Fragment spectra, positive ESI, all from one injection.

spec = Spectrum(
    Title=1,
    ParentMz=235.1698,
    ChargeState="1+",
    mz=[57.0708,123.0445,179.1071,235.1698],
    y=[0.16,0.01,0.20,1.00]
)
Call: [M+H]+ of C15H22O2, probably 3,5-Ditert-butyl-4-hydroxybenzaldehyde, CC(C)(C)c1cc(C=O)cc(C(C)(C)C)c1O. Estimated probability 0.88. Eluted at 14.3 min.
Annotated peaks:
- m/z 235.1698 C15H23O2+ (precursor)
- m/z 179.1071 C11H15O2+ (piece *c1cc(C=O)cc(C(C)(C)C)c1O)
- m/z 123.0445 C7H7O2+ loss of C8H16
- m/z 57.0708 C4H9+ (piece *C(C)(C)C)
Structure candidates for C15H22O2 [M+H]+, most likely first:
- 3,5-Ditert-butyl-4-hydroxybenzaldehyde, CC(C)(C)c1cc(C=O)cc(C(C)(C)C)c1O 88%
- 3,5-Di-tert-butylsalicylaldehyde, CC(C)(C)c1cc(C=O)c(O)c(C(C)(C)C)c1 6%
- not listed 6%

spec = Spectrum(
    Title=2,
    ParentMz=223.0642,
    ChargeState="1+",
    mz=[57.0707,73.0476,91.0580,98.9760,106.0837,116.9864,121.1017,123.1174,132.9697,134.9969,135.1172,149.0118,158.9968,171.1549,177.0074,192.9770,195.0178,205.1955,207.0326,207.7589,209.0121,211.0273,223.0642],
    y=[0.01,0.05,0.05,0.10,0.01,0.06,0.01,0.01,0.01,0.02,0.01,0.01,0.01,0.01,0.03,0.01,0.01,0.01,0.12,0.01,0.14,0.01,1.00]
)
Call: Formula: undetermined. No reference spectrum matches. Eluted at 14.3 min.

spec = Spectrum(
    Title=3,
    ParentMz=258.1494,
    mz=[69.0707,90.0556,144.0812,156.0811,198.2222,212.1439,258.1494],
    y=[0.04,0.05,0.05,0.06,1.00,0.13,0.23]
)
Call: Likely formula C16H19NO2 ([M+H]+, ion C16H20NO2+). Some main peaks are unassigned, so the spectrum may be mixed. Eluted at 14.4 min.

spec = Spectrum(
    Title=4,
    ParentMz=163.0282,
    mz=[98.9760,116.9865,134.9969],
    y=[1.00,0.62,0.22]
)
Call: Likely inorganic or metal-containing ion. Estimated probability 0.80. Eluted at 14.4 min.

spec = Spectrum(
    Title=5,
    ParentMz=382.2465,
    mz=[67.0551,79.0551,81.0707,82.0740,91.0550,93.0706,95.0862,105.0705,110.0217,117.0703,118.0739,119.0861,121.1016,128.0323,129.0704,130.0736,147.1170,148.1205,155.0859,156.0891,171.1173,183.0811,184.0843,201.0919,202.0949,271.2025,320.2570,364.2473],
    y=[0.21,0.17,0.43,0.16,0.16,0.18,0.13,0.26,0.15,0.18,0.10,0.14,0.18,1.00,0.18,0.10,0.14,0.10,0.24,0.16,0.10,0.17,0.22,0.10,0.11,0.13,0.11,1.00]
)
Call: Composition C25H33O3+; not identified further. What was isolated is the M+1 isotope of that ion. Eluted at 14.4 min.

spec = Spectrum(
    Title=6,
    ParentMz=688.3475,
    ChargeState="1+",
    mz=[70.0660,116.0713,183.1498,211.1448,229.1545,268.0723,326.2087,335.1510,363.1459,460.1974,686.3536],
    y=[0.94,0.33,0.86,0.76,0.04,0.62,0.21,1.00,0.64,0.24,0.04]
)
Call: Ion formula probably C36H46N7O7+. Estimated probability 0.50. Eluted at 14.5 min.
Annotated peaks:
- m/z 460.1974 C22H28N4O7+•
- m/z 326.2087 C16H28N3O4+
- m/z 268.0723 C14H10N3O3+
- m/z 211.1448 C11H19N2O2+
- m/z 183.1498 C10H19N2O+
- m/z 116.0713 C5H10NO2+
- m/z 70.0660 C4H8N+

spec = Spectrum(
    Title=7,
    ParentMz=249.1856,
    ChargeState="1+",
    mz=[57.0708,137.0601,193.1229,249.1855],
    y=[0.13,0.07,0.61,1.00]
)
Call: [M+H]+ of C16H24O2, probably 3',5'-Bis(tert-butyl)-4'-hydroxyacetophenone, CC(=O)c1cc(C(C)(C)C)c(O)c(C(C)(C)C)c1. Estimated probability 0.76. Eluted at 14.5 min.
Annotated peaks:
- m/z 249.1855 C16H25O2+ (precursor)
- m/z 193.1229 C12H17O2+ (piece *c1cc(C(C)=O)cc(C(C)(C)C)c1O)
- m/z 137.0601 C8H9O2+ loss of C8H16
- m/z 57.0708 C4H9+ (piece *C(C)(C)C)
Structure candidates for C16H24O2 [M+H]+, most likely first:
- 3',5'-Bis(tert-butyl)-4'-hydroxyacetophenone, CC(=O)c1cc(C(C)(C)C)c(O)c(C(C)(C)C)c1 76%
- 1-(3,5-ditert-butyl-2-hydroxyphenyl)ethanone, CC(=O)c1cc(C(C)(C)C)cc(C(C)(C)C)c1O 3%
- 7-tert-butyl-2,2,8-trimethyl-3,4-dihydrochromen-6-ol, Cc1c2c(cc(O)c1C(C)(C)C)CCC(C)(C)O2 3%
- not listed 18%

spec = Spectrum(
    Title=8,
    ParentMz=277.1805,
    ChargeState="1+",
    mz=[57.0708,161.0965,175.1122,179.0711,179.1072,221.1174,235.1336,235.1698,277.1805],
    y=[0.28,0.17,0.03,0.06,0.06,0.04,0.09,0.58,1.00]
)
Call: Likely formula C17H24O3 ([M+H]+, ion C17H25O3+). Estimated probability 0.78. Eluted at 14.5 min.
Annotated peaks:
- m/z 277.1805 C17H25O3+ (precursor)
- m/z 235.1698 C15H23O2+ loss of C2H2O
- m/z 235.1336 C14H19O3+ loss of C3H6
- m/z 221.1174 C13H17O3+ loss of C4H8
- m/z 179.1072 C11H15O2+ loss of C6H10O
- m/z 179.0711 C10H11O3+ loss of C7H14
- m/z 175.1122 C12H15O+ loss of C5H10O2
- m/z 161.0965 C11H13O+ loss of C6H12O2
- m/z 57.0708 C4H9+
Structure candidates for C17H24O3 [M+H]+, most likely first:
- (2,6-ditert-butyl-4-formylphenyl) acetate, CC(=O)Oc1c(C(C)(C)C)cc(C=O)cc1C(C)(C)C 33%
- (2,4-ditert-butyl-6-formylphenyl) acetate, CC(=O)Oc1c(C=O)cc(C(C)(C)C)cc1C(C)(C)C 5%
- (3,6-ditert-butyl-2-formylphenyl) acetate, CC(=O)Oc1c(C(C)(C)C)ccc(C(C)(C)C)c1C=O 3%
- CC(=O)OC=C1C=C(C(C)(C)C)C(=O)C(C(C)(C)C)=C1 3%
- not listed 56%

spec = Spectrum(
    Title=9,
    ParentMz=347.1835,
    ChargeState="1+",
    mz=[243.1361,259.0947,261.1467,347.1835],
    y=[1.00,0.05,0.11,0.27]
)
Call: Ion formula probably C18H28NaO5+. This scan alone may not settle the call. Estimated probability 0.71. Eluted at 14.6 min.
Annotated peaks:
- m/z 347.1835 C18H28NaO5+ (precursor)
- m/z 261.1467 C14H22NaO3+ loss of C4H6O2
- m/z 259.0947 C13H16NaO4+ loss of C5H12O
- m/z 243.1361 C14H20NaO2+ loss of C4H8O3

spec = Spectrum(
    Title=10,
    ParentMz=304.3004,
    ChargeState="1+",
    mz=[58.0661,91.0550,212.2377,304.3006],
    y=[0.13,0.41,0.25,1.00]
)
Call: [M]+ of C21H38N; probably Benzododecinium, CCCCCCCCCCCC[N+](C)(C)Cc1ccccc1 or a near isomer. Class: Benzene and substituted derivatives. Estimated probability 0.86. Eluted at 14.7 min.
Annotated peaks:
- m/z 304.3006 C21H38N+ (precursor)
- m/z 212.2377 C14H30N+ loss of C7H8
- m/z 91.0550 C7H7+
- m/z 58.0661 C3H8N+
Structure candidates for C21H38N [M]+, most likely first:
- Benzododecinium, CCCCCCCCCCCC[N+](C)(C)Cc1ccccc1 86%
- not listed 14%

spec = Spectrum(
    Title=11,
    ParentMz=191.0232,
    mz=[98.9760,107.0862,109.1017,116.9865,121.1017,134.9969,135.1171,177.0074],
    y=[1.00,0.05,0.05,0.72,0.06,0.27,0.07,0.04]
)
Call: Reads as calcium adduct ion (CaC5H11O5+). This scan alone may not settle the call. Estimated probability 0.87. Eluted at 14.7 min.

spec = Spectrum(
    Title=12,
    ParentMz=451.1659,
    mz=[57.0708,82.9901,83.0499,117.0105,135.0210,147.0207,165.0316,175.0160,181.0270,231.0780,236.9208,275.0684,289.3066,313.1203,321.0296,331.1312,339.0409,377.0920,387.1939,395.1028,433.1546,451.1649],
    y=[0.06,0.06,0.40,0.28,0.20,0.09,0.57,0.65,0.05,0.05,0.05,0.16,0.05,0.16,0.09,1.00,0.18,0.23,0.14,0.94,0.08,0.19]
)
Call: Ion formula probably C19H33O8P2+. Estimated probability 0.61. Eluted at 14.7 min.
Annotated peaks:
- m/z 451.1649 C19H33O8P2+ (precursor)
- m/z 433.1546 C19H31O7P2+ loss of H2O
- m/z 395.1028 C15H25O8P2+ loss of C4H8
- m/z 377.0920 C15H23O7P2+ loss of C4H10O
- m/z 339.0409 C11H17O8P2+ loss of C8H16
- m/z 321.0296 C11H15O7P2+ loss of C8H18O
- m/z 313.1203 C15H22O5P+ loss of C4H11O3P
- m/z 181.0270 C5H10O5P+
- m/z 175.0160 C6H8O4P+
- m/z 165.0316 C5H10O4P+
- m/z 147.0207 C5H8O3P+
- m/z 135.0210 C4H8O3P+
- m/z 83.0499 C5H7O+
- m/z 82.9901 H4O3P+
- m/z 57.0708 C4H9+

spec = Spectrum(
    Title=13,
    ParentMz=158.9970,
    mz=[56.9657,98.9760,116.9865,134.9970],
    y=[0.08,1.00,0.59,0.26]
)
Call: Likely inorganic or metal-containing ion. Estimated probability 0.80. Eluted at 14.7 min.

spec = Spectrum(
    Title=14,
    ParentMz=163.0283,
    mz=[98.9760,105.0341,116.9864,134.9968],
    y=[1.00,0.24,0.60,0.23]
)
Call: Likely inorganic or metal-containing ion. Estimated probability 0.80. Eluted at 14.7 min.

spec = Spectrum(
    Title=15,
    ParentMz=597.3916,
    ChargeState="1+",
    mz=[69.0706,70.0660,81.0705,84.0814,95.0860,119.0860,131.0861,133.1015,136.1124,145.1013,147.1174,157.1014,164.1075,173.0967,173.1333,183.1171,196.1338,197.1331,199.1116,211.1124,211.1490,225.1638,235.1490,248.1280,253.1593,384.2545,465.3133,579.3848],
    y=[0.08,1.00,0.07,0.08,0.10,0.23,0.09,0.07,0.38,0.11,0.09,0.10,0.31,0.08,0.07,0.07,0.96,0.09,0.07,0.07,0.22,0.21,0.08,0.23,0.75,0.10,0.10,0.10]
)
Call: Ion formula probably C35H53N2O6+. Estimated probability 0.88. Eluted at 14.8 min.
Annotated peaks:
- m/z 465.3133 C29H41N2O3+ loss of C6H12O3
- m/z 384.2545 C24H34NO3+
- m/z 253.1593 C18H21O+
- m/z 235.1490 C18H19+
- m/z 225.1638 C17H21+
- m/z 211.1490 C16H19+
- m/z 211.1124 C15H15O+
- m/z 199.1116 C14H15O+
- m/z 197.1331 C15H17+
- m/z 196.1338 C11H18NO2+
- m/z 183.1171 C14H15+
- m/z 173.1333 C13H17+
- m/z 173.0967 C12H13O+
- m/z 164.1075 C10H14NO+
- m/z 157.1014 C12H13+
- m/z 147.1174 C11H15+
- m/z 145.1013 C11H13+
- m/z 136.1124 C9H14N+
- m/z 133.1015 C10H13+
- m/z 131.0861 C10H11+
- m/z 119.0860 C9H11+
- m/z 95.0860 C7H11+
- m/z 84.0814 C5H10N+
- m/z 81.0705 C6H9+
- m/z 70.0660 C4H8N+
- m/z 69.0706 C5H9+

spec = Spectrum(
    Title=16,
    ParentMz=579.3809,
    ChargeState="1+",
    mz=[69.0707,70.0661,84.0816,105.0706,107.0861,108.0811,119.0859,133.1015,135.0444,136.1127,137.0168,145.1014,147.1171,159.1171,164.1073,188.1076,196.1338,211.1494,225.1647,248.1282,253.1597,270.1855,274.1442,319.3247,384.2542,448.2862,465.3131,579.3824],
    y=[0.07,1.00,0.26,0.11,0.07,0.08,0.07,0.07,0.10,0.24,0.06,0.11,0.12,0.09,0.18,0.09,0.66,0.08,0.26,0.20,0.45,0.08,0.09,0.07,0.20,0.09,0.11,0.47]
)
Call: Ion formula probably C35H51N2O5+. Estimated probability 0.78. Eluted at 14.8 min.
Annotated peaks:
- m/z 579.3824 C35H51N2O5+ (precursor)
- m/z 465.3131 C29H41N2O3+ loss of C6H10O2
- m/z 448.2862 C29H38NO3+ loss of C6H13NO2
- m/z 384.2542 C24H34NO3+ loss of C11H17NO2
- m/z 274.1442 C16H20NO3+
- m/z 270.1855 C18H24NO+
- m/z 253.1597 C18H21O+
- m/z 248.1282 C14H18NO3+
- m/z 225.1647 C17H21+
- m/z 211.1494 C16H19+
- m/z 196.1338 C11H18NO2+
- m/z 188.1076 C12H14NO+
- m/z 164.1073 C10H14NO+
- m/z 159.1171 C12H15+
- m/z 147.1171 C11H15+
- m/z 145.1014 C11H13+
- m/z 136.1127 C9H14N+
- m/z 135.0444 C8H7O2+
- m/z 133.1015 C10H13+
- m/z 119.0859 C9H11+
- m/z 108.0811 C7H10N+
- m/z 107.0861 C8H11+
- m/z 105.0706 C8H9+
- m/z 84.0816 C5H10N+
- m/z 70.0661 C4H8N+
- m/z 69.0707 C5H9+

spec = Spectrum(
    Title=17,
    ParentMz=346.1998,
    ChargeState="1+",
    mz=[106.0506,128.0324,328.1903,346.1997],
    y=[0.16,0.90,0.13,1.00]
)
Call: Likely formula C18H29NO4 ([M+Na]+, ion C18H29NNaO4+). Estimated probability 0.82. Eluted at 14.8 min.
Annotated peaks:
- m/z 346.1997 C18H29NNaO4+ (precursor)
- m/z 328.1903 C18H27NNaO3+ loss of H2O
- m/z 128.0324 C3H7NNaO3+
- m/z 106.0506 C3H8NO3+
Structure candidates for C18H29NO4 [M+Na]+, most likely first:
- CC(C)=CCCC(C)=CCCC(C)=CC(=O)NC(CO)C(=O)O (in silico) 15%
- not listed 85%

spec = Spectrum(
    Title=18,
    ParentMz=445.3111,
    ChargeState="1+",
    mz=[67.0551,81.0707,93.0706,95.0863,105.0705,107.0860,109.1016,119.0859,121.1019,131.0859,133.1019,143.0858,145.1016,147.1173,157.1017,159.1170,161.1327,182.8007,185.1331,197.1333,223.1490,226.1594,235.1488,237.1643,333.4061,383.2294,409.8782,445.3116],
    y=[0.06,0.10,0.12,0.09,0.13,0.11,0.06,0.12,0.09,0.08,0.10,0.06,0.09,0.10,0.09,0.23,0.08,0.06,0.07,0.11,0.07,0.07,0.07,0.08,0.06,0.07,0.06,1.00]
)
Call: Ion formula probably C31H41O2+. Estimated probability 0.55. Eluted at 14.8 min.
Annotated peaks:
- m/z 445.3116 C31H41O2+ (precursor)
- m/z 237.1643 C18H21+
- m/z 235.1488 C18H19+
- m/z 223.1490 C17H19+
- m/z 197.1333 C15H17+
- m/z 185.1331 C14H17+
- m/z 161.1327 C12H17+
- m/z 159.1170 C12H15+
- m/z 157.1017 C12H13+
- m/z 147.1173 C11H15+
- m/z 145.1016 C11H13+
- m/z 143.0858 C11H11+
- m/z 133.1019 C10H13+
- m/z 131.0859 C10H11+
- m/z 121.1019 C9H13+
- m/z 119.0859 C9H11+
- m/z 109.1016 C8H13+
- m/z 107.0860 C8H11+
- m/z 105.0705 C8H9+
- m/z 95.0863 C7H11+
- m/z 93.0706 C7H9+
- m/z 81.0707 C6H9+
- m/z 67.0551 C5H7+

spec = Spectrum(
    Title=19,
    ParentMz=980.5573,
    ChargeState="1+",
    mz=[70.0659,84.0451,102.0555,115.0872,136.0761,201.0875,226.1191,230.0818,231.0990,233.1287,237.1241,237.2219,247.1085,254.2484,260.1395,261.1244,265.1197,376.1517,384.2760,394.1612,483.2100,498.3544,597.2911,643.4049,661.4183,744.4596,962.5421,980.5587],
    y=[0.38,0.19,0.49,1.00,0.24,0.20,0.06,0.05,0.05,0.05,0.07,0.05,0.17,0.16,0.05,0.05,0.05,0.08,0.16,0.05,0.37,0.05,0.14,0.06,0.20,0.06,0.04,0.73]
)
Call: Ion formula probably C47H78N7O15+. Estimated probability 0.58. Eluted at 15.0 min.
Annotated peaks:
- m/z 980.5587 C47H78N7O15+ (precursor)
- m/z 384.2760 C21H38NO5+
- m/z 376.1517 C18H22N3O6+
- m/z 265.1197 C13H17N2O4+
- m/z 261.1244 C14H17N2O3+
- m/z 260.1395 C14H18N3O2+
- m/z 254.2484 C16H32NO+
- m/z 247.1085 C13H15N2O3+
- m/z 237.2219 C16H29O+
- m/z 237.1241 C12H17N2O3+
- m/z 233.1287 C13H17N2O2+
- m/z 230.0818 C13H12NO3+
- m/z 226.1191 C10H16N3O3+
- m/z 201.0875 C8H13N2O4+
- m/z 136.0761 C8H10NO+
- m/z 115.0872 C5H11N2O+
- m/z 102.0555 C4H8NO2+
- m/z 84.0451 C4H6NO+
- m/z 70.0659 C4H8N+

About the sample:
Organism or sample type: Bacillus amyloliquefaciens
MS platform: Q Exactive
Preparation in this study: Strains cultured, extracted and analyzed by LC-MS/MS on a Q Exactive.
Sample metadata: strain: GZYCT-4
Project: Tiny Earth JGI strains Batch 1
